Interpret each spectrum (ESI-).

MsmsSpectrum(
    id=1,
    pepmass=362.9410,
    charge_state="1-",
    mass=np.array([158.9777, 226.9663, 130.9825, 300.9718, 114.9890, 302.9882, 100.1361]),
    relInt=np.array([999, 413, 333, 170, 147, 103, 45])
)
Likely inorganic or metal-containing ion. Estimated probability 0.80. tR 638 s. Energy setting: 40.

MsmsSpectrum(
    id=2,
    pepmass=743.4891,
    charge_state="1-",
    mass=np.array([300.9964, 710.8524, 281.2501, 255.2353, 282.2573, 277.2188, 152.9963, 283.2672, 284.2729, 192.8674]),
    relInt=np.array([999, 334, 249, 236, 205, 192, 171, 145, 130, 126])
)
Composition C40H72O10P-; not identified further. This scan alone may not settle the call. The spectrum may be mixed. tR 638 s. Energy setting: 40.

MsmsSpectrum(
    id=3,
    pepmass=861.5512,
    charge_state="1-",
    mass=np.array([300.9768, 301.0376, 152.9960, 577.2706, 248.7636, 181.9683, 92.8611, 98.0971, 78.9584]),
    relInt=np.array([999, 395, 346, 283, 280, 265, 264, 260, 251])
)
Best ion formula, uncertain: C45H82O13P-. This scan alone may not settle the call. The spectrum may be mixed. tR 639 s. Energy setting: 40.

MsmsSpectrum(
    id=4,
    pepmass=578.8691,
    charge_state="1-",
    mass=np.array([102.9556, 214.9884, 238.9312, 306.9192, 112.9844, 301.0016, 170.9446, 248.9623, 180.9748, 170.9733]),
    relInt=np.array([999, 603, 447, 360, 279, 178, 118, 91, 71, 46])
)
Likely inorganic or metal-containing ion. Estimated probability 0.80. tR 639 s. Energy setting: 40.

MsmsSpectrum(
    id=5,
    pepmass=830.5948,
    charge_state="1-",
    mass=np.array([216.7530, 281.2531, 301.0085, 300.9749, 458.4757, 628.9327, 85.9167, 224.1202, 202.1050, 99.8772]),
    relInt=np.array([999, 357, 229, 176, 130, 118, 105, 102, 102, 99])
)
Best ion formula, uncertain: C45H85NO10P-. This scan alone may not settle the call. Some main peaks are unassigned, so the spectrum may be mixed. tR 639 s. Energy setting: 40.

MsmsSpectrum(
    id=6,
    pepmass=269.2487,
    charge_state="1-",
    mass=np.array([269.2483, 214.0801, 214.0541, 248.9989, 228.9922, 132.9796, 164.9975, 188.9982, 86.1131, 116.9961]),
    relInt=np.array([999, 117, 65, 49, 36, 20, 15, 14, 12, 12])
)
Best ion formula, uncertain: C17H33O2-. tR 639 s. Energy setting: 40.

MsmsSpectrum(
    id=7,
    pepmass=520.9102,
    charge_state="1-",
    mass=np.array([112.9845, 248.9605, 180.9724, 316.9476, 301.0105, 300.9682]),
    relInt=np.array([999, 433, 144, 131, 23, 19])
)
Likely inorganic or metal-containing ion. Estimated probability 0.80. tR 640 s. Energy setting: 40.

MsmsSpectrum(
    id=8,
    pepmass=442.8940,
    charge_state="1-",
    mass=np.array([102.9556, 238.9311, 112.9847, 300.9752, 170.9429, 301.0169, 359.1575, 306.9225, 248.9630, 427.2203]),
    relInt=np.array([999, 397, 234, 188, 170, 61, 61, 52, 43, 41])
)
Likely inorganic or metal-containing ion. Estimated probability 0.80. tR 640 s. Energy setting: 40.

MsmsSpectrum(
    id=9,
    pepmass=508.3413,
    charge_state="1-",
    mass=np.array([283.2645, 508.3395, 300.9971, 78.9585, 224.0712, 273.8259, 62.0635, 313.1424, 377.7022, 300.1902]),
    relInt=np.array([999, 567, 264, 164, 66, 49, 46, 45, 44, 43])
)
Best ion formula, uncertain: C25H51NO7P-. This ion alone may not settle the call. tR 640 s. Energy setting: 40.

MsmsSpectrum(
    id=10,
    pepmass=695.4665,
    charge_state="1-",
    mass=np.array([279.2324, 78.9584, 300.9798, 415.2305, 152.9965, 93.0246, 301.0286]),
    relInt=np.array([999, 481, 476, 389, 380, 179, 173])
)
Composition C39H68O8P-; not identified further. tR 640 s. Energy setting: 40.

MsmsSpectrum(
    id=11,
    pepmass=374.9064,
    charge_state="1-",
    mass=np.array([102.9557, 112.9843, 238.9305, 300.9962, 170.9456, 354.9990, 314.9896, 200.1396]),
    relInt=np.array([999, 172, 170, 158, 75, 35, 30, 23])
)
Reads as salt cluster ion (C5H5O10ClNa5-). This scan alone may not settle the call. Estimated probability 0.95. tR 640 s. Energy setting: 40.

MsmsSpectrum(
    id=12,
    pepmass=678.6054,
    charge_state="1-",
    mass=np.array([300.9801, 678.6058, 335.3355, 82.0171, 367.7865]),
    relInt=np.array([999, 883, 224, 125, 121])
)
Likely inorganic or metal-containing ion. Estimated probability 0.65. tR 640 s. Energy setting: 40.

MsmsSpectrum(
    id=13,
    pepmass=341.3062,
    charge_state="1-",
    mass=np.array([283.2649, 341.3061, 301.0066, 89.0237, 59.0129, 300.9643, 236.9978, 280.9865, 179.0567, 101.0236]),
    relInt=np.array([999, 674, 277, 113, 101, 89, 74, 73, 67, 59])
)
No annotation. tR 640 s. Energy setting: 40.

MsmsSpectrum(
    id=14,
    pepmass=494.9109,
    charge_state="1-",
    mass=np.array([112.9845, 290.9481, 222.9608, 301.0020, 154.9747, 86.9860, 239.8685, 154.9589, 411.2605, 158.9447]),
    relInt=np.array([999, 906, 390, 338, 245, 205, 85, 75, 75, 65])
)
Likely inorganic or metal-containing ion. Estimated probability 0.80. tR 640 s. Energy setting: 40.

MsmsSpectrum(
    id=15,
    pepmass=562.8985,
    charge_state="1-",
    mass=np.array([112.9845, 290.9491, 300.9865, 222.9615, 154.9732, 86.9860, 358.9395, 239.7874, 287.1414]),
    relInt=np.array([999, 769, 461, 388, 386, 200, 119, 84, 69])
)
Likely inorganic or metal-containing ion. Estimated probability 0.80. tR 641 s. Energy setting: 40.

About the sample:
Organism: Triticum aestivum
Acquired on: Thermo Q Exactive HF-X Orbitrap
Extract: 80% methanol
Material: grain
Method: negative polarity, C18
Strain: Zhoumai 22
Run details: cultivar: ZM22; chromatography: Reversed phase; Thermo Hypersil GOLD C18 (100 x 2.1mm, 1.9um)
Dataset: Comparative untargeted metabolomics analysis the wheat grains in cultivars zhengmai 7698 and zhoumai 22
